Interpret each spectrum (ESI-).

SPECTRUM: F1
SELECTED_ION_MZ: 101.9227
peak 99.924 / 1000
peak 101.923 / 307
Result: Reads as inorganic or metal-containing ion. (p = 0.65) The spectrum may be mixed. tR 3.4 min. Energy setting: 21.5.

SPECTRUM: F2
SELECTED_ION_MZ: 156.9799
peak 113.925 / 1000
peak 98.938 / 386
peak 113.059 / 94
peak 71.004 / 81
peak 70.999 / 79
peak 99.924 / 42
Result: Reads as inorganic or metal-containing ion. (p = 0.80). tR 3.4 min. Energy setting: 21.5.

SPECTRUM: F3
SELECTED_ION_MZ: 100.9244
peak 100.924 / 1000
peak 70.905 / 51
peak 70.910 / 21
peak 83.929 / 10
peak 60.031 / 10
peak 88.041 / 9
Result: Reads as inorganic or metal-containing ion. (p = 0.80) The spectrum may be mixed. tR 3.4 min. Energy setting: 21.5.

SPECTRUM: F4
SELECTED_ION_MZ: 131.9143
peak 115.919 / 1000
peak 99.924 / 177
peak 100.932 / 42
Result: Reads as inorganic or metal-containing ion. This scan alone may not settle the call. (p = 0.78). tR 3.4 min. Energy setting: 21.5.

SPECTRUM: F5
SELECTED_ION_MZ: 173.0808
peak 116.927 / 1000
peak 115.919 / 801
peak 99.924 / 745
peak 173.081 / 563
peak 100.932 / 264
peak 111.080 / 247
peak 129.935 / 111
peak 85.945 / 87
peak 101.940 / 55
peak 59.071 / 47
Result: Reads as inorganic or metal-containing ion. (p = 0.80). tR 3.5 min. Energy setting: 21.5.

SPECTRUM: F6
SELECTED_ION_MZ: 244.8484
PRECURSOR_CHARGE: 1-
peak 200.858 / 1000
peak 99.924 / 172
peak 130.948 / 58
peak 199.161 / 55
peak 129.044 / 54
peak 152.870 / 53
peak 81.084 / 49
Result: Reads as inorganic or metal-containing ion. (p = 0.65). tR 3.5 min. Energy setting: 21.5.

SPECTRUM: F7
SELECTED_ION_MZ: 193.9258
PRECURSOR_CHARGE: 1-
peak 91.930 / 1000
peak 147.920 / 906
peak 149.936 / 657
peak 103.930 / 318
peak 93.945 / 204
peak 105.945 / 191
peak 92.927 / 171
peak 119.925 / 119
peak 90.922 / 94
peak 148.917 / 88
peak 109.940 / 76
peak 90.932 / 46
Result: Reads as inorganic or metal-containing ion. (p = 0.80). tR 3.5 min. Energy setting: 21.5.

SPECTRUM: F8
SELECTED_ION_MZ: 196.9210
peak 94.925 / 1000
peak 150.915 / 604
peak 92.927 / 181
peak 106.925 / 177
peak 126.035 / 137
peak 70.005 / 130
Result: Reads as inorganic or metal-containing ion. This scan alone may not settle the call. (p = 0.78). tR 3.5 min. Energy setting: 21.5.

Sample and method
Organism: Solanum lycopersicum
Mass spectrometer: Thermo Q Exactive Plus Orbitrap
Run details: material: roots; method: C30 reversed phase, negative mode; strain: Moneymaker; treatment: control (no waterlogging); extract: isopropanol/chloroform/methanol lipid extraction
Project: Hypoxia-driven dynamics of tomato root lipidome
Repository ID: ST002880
